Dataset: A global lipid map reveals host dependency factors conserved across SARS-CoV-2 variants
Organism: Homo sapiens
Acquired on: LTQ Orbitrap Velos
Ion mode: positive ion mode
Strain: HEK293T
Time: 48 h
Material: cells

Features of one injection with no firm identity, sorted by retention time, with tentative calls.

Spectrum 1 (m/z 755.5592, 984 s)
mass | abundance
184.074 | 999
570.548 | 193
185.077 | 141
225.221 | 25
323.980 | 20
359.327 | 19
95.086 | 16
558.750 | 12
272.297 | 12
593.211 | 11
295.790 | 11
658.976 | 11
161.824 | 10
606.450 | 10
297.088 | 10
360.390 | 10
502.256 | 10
Formula candidates: C45H75N2O7+, score 0.18. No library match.

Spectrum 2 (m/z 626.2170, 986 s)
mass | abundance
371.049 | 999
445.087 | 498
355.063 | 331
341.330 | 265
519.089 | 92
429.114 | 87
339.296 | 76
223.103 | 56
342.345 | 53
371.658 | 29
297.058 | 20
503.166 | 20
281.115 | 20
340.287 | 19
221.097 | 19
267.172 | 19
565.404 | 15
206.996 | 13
Reads as siloxane background ion. A better scan would help confirm this.

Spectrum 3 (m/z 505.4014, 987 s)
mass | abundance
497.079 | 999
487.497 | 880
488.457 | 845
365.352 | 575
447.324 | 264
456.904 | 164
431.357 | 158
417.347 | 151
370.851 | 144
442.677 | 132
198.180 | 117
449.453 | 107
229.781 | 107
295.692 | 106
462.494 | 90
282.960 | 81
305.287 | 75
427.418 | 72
Ion formula probably C30H53N2O4+. A better scan would help confirm this. Much of the strong signal is not assigned to this ion.

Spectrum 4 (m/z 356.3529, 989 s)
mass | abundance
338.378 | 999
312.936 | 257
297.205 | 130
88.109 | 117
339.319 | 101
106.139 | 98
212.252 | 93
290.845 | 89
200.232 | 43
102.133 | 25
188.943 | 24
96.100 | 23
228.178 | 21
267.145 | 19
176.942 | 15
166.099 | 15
Ion formula probably C22H46NO2+. Much of the strong signal is not assigned to this ion.

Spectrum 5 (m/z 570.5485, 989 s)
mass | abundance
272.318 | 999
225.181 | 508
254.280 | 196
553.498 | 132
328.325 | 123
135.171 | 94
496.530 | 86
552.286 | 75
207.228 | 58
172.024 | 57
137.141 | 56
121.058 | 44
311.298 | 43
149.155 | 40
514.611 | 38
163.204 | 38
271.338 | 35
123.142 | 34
Ion formula probably C35H72NO4+. A better scan would help confirm this. Much of the strong signal is not assigned to this ion.

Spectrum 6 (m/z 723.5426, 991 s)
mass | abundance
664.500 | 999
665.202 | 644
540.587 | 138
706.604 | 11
Ion formula C39H77N2NaO6P+; adduct and structure open. A better scan would help confirm this.

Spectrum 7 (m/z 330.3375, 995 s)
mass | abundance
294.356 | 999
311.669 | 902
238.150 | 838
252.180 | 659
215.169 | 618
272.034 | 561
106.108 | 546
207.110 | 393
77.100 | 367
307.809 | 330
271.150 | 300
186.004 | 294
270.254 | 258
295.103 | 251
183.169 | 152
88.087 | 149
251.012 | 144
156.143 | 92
Ion formula probably C20H44NO2+. Much of the strong signal is not assigned to this ion.

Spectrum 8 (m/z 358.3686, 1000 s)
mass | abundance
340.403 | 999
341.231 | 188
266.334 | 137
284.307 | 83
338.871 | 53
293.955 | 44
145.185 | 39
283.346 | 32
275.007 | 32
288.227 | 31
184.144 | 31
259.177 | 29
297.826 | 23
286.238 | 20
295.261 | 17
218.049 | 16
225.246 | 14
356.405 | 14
Ion formula probably C22H48NO2+.

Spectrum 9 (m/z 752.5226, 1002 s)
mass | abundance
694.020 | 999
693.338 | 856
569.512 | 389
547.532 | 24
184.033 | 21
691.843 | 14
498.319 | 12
Ion formula C40H76NNaO8P+; adduct and structure open. A better scan would help confirm this. Much of the strong signal is not assigned to this ion.

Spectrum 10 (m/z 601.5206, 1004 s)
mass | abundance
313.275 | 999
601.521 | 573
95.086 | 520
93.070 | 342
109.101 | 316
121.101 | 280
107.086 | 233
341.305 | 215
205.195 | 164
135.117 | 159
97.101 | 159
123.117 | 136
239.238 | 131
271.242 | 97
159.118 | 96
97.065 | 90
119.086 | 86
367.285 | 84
Ion formula probably C39H69O4+.
Assigned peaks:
  601.521 C39H69O4+ precursor
  367.285 C22H39O4+
  341.305 C21H41O3+
  313.275 C19H37O3+
  271.242 C20H31+
  239.238 C16H31O+
  205.195 C15H25+
  159.118 C12H15+
  135.117 C10H15+
  123.117 C9H15+
  121.101 C9H13+
  119.086 C9H11+
  109.101 C8H13+
  107.086 C8H11+
  97.101 C7H13+
  97.065 C6H9O+
  95.086 C7H11+
  93.070 C7H9+

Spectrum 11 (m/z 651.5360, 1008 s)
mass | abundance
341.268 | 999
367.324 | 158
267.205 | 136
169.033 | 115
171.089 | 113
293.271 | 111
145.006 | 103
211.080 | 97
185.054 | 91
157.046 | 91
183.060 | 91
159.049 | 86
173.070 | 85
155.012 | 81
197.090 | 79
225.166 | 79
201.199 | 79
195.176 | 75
Ion formula C43H71O4+; adduct and structure open. A better scan would help confirm this.

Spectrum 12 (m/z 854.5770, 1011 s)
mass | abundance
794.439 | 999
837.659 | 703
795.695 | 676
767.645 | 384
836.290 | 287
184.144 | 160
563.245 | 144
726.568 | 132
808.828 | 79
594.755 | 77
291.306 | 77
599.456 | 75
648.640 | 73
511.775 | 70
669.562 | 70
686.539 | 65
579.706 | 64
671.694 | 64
Ion formula probably C43H85NO13P+. A better scan would help confirm this. Much of the strong signal is not assigned to this ion.

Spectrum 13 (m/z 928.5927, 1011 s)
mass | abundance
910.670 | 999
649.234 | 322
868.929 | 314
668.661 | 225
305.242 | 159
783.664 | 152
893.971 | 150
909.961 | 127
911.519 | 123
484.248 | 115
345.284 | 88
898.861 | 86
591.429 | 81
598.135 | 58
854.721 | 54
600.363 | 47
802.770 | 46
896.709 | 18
Ion formula probably C49H87NO13P+. Much of the strong signal is not assigned to this ion.

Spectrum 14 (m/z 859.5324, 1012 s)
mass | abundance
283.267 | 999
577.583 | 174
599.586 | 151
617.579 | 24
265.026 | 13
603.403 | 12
Ion formula probably C43H81NaO13P+. A better scan would help confirm this. Much of the strong signal is not assigned to this ion.

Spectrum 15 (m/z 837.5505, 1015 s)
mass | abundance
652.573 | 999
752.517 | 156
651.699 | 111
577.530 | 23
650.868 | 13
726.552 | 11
Ion formula probably C43H82O13P+. This ion alone may not settle the call.

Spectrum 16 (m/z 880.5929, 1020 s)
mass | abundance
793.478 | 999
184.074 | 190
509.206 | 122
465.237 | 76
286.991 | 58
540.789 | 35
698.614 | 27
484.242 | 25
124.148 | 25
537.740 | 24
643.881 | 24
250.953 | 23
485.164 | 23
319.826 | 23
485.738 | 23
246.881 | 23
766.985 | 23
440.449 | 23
Ion formula probably C45H87NO13P+. A better scan would help confirm this.

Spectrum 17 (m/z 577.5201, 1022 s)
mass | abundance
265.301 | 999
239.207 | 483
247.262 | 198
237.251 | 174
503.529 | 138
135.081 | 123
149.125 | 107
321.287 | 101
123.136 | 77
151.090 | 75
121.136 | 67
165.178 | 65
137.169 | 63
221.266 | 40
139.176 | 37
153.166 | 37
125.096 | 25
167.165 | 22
Ion formula C37H69O4+; adduct and structure open. A better scan would help confirm this. Much of the strong signal is not assigned to this ion.

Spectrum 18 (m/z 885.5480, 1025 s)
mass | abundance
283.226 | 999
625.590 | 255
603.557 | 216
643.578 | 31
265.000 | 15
Probably PI 36:2, C45H83O13P, as [M+Na]+. A better scan would help confirm this.
Assigned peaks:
  625.590 C41H78NaO2+
  603.557 C36H75O6+
  283.226 C15H32NaO3+

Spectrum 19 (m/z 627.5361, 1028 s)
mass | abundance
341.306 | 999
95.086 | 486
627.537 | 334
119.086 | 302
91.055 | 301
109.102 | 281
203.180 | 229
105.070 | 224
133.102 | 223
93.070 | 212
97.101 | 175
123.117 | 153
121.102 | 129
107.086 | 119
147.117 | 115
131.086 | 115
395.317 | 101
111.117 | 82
Ion formula probably C41H71O4+.
Assigned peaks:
  627.537 C41H71O4+ precursor
  395.317 C24H43O4+
  341.306 C21H41O3+
  203.180 C15H23+
  147.117 C11H15+
  133.102 C10H13+
  131.086 C10H11+
  123.117 C9H15+
  121.102 C9H13+
  119.086 C9H11+
  111.117 C8H15+
  109.102 C8H13+
  107.086 C8H11+
  105.070 C8H9+
  97.101 C7H13+
  95.086 C7H11+
  93.070 C7H9+
  91.055 C7H7+

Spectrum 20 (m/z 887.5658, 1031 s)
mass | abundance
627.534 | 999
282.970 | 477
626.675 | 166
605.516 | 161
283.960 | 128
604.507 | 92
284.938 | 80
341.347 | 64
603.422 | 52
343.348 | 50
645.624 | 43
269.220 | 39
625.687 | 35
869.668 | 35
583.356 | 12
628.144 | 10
Probably PI 38:4, C47H83O13P, as [M+H]+.
Assigned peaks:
  627.534 C41H71O4+
  605.516 C38H69O5+
  282.970 C3H8O13P+

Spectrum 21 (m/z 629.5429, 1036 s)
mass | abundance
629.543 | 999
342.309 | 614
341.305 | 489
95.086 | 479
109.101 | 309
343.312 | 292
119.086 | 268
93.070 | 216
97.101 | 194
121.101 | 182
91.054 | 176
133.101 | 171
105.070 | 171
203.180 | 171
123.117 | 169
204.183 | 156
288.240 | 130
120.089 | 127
Low-mass fragments fit 133.101 C10H13+, 123.117 C9H15+, 121.101 C9H13+, 119.086 C9H11+, 109.101 C8H13+, 105.070 C8H9+, 97.101 C7H13+, 95.086 C7H11+, 93.070 C7H9+, 91.054 C7H7+. No confident formula. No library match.

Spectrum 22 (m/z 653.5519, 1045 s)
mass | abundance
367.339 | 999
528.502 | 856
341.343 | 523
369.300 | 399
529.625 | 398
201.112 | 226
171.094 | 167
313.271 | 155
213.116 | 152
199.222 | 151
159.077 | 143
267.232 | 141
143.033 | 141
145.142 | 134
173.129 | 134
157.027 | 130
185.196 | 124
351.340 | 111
Ion formula probably C43H73O4+.

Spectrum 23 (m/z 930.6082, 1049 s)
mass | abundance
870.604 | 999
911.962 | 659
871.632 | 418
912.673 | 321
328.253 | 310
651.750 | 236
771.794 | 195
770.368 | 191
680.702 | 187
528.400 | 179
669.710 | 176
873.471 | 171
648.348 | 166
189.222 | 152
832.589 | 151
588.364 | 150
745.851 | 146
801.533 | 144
Ion formula probably C49H89NO13P+.

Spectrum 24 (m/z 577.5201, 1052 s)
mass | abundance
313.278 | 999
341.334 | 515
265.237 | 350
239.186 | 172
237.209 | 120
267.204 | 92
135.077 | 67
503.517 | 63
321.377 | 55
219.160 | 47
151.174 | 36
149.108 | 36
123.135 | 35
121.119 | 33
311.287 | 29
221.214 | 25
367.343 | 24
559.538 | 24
Ion formula probably C37H69O4+. Much of the strong signal is not assigned to this ion.

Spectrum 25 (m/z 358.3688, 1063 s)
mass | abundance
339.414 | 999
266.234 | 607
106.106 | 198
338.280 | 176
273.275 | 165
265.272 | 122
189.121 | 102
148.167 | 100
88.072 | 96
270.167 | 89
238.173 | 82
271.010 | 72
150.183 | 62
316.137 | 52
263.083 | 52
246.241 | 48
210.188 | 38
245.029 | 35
Ion formula probably C22H48NO2+.
